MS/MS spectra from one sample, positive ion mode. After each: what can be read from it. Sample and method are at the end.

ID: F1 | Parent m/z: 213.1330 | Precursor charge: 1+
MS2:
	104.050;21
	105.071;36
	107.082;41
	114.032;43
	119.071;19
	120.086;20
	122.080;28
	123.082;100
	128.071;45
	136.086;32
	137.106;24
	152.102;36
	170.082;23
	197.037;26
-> Low-mass fragments fit 128.071 C6H10NO2+, 107.082 C3H11N2O2+. No formula scored well. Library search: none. Eluted at 30.3 min.

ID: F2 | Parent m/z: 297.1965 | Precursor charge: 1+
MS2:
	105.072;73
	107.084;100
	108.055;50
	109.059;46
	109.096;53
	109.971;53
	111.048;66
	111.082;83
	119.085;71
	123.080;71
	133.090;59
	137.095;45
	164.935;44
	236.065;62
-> Low-mass fragments fit 119.085 C9H11+. No formula scored well. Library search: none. Eluted at 30.5 min.

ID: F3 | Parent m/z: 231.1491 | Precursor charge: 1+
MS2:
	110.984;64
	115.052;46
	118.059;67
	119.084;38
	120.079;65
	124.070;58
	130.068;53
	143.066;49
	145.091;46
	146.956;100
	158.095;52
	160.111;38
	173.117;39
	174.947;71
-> No formula scored well. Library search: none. Eluted at 30.6 min.

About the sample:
Listed for the study as a whole: rat, mouse
MS platform: 6530 QTOF/MS
Preparation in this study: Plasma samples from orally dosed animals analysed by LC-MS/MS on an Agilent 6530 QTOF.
Material: plasma
Project: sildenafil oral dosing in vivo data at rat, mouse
